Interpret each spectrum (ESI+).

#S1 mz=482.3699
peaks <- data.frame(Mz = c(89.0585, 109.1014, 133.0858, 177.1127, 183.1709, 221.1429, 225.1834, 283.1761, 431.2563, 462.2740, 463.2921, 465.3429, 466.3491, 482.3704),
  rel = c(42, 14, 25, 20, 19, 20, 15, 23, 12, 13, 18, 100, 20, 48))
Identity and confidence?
Tentative composition C24H52NO8+. This spectrum alone may not be enough to confirm it. Eluted at 294 s.

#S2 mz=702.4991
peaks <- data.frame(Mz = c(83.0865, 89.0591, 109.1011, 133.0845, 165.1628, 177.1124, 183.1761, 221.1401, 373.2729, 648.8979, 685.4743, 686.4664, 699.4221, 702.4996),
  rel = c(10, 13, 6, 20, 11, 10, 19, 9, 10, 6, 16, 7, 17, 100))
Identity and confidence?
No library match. No formula scored well. Small ions: 109.1011 C8H13+, 89.0591 C4H9O2+. Often a marker: 89.0591 (polyethylene glycol unit); isomers are possible. Eluted at 299 s.

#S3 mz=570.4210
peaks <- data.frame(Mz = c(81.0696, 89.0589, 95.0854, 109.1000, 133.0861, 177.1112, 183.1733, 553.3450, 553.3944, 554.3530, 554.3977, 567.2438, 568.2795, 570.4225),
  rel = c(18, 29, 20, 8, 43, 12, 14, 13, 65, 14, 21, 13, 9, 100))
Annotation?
Tentative composition C28H60NO10+. This spectrum alone may not be enough to confirm it. Eluted at 297 s.
Chance of each structure for C28H56O10 [M+NH4]+: 37% CCCCCCCCCCCC(=O)OCCOCCOCCOCCOCCOCCOCCOCCO | 63% other
Assigned peaks: 81.0696 = C6H9+ | 89.0589 = C4H9O2+ | 95.0854 = C7H11+ | 133.0861 = C6H13O3+ | 177.1112 = C8H17O4+ | 183.1733 = C12H23O+ | 553.3944 = C28H57O10+ | 570.4225 = precursor

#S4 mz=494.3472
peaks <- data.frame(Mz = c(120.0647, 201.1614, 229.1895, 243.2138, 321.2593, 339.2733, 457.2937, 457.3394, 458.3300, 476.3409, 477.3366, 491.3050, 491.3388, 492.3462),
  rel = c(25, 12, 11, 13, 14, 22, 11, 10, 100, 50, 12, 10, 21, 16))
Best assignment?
C28H48NO6+; most likely C28H47NO6 as [M+H]+. No structure assigned. Eluted at 287 s.

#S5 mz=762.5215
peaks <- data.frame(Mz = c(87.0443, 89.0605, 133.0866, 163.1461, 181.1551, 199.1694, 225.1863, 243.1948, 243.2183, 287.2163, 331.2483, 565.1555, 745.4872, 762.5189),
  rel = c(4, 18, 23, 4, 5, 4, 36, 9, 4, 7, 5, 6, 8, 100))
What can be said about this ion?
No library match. No formula scored well. Small ions: 87.0443 C4H7O2+. Eluted at 290 s.

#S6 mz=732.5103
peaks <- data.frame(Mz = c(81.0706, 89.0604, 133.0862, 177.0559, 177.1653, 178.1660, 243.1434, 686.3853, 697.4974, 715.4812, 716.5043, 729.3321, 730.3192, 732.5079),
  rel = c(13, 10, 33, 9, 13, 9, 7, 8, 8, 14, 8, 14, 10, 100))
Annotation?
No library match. No formula scored well. Precursor loses NH3 to 715.4812. Small ions: 133.0862 C6H13O3+. Often a marker: 133.0862 (polyethylene glycol unit); isomers are possible. Eluted at 282 s.

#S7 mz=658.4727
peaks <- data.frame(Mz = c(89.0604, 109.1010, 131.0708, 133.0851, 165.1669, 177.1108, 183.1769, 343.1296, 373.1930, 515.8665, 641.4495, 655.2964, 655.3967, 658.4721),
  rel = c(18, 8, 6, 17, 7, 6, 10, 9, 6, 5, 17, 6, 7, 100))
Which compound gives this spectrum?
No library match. No formula scored well. Small ions: 109.1010 C8H13+. Eluted at 299 s.

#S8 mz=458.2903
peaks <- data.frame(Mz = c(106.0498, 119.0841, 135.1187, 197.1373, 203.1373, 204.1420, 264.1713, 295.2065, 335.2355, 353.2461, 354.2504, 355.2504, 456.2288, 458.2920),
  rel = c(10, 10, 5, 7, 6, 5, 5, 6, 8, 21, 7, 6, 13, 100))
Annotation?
Tentative composition C27H40NO5+. Eluted at 287 s.

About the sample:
Sample origin: Homo sapiens
Instrument: maXis impact HD
Extract: 90% ethanol-water
Material: stool (fecal swab)
Method: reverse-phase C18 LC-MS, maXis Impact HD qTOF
Title: American Gut Phase 1 - Metabolomics
